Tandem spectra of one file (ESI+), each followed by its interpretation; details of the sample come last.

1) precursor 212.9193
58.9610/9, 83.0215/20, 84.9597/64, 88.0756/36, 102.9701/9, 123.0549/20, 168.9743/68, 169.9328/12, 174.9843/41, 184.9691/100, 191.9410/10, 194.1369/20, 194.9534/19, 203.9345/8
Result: Reads as inorganic or metal-containing ion. Confidence 0.80. tR 1.8 min.

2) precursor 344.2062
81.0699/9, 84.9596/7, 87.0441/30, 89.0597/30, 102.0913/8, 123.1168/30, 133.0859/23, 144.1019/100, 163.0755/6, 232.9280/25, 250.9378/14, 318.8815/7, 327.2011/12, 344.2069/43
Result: Ranked ion formulas (unconfirmed): C17H30NO6+ (61% of fragment height). Small ions: 144.1019 C7H14NO2+, 133.0859 C6H13O3+, 123.1168 C9H15+, 102.0913 C5H12NO+, 89.0597 C4H9O2+, 87.0441 C4H7O2+, 81.0699 C6H9+. Often a marker: 133.0859 (polyethylene glycol unit), 89.0597 (polyethylene glycol unit); isomers are possible. tR 1.9 min.

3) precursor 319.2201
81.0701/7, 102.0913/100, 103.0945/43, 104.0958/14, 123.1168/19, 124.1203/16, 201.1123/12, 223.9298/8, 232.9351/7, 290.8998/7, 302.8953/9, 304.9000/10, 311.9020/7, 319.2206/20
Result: Small ions: 123.1168 C9H15+, 102.0913 C5H12NO+, 81.0701 C6H9+. tR 2.1 min.

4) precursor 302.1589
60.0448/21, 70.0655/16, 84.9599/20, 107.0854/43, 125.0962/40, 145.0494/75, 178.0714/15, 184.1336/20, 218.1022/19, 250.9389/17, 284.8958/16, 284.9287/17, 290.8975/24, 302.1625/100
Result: Small ions: 125.0962 C8H13O+, 107.0854 C8H11+, 70.0655 C4H8N+, 60.0448 C2H6NO+. Often a marker: 70.0655 (proline immonium); isomers are possible. tR 2.2 min.

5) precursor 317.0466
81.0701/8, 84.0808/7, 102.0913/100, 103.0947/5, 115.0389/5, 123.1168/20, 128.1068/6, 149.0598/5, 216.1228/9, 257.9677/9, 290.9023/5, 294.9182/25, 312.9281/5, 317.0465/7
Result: Small ions: 115.0389 C5H7O3+, 102.0913 C5H12NO+, 84.0808 C5H10N+, 81.0701 C6H9+. tR 2.3 min.

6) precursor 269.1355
82.0652/22, 84.9597/20, 93.0696/7 = C7H9+ loss of C5H13NaO5, 121.1010/14 = C9H13+ loss of C3H9NaO5, 123.0416/57 = C5H8NaO2+ loss of C7H14O3, 138.1276/23, 181.0835/87 = C8H14NaO3+ loss of C4H8O2, 191.9407/6, 240.9258/7, 244.9348/7, 245.9359/22, 246.9323/18, 258.9369/43, 269.1351/100 = C12H22NaO5+ (precursor)
Result: Best ion formula, uncertain: C12H22NaO5+. This spectrum alone may not be enough to confirm it. Confidence 0.50. tR 2.4 min.

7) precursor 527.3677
84.0809/4, 87.0442/30 = C4H7O2+, 123.1169/4, 144.1019/100 = C7H14NO2+, 162.0756/3, 184.1692/26 = C11H22NO+, 202.1070/9 = C9H16NO4+, 302.1948/5, 427.2796/10 = C22H39N2O6+ loss of C6H12O, 527.3681/57 = C28H51N2O7+ (precursor)
Result: Best ion formula, uncertain: C28H51N2O7+. Confidence 0.61. tR 2.4 min.

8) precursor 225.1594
174.9849/4, 179.1545/4 = C11H19N2+ loss of CH2O2, 184.9692/45, 207.1493/60 = C12H19N2O+ loss of H2O, 207.9852/4, 208.1527/4, 225.1598/100 = C12H21N2O2+ (precursor)
Result: Ion C12H21N2O2+, likely [M+H]+ of C12H20N2O2; structure open. A better scan would help confirm this. Confidence 0.78. tR 2.5 min.

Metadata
Instrument: Q Exactive
Study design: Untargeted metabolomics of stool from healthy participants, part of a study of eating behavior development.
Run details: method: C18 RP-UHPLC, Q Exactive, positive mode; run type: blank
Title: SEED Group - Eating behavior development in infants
Tags: Metabolomics
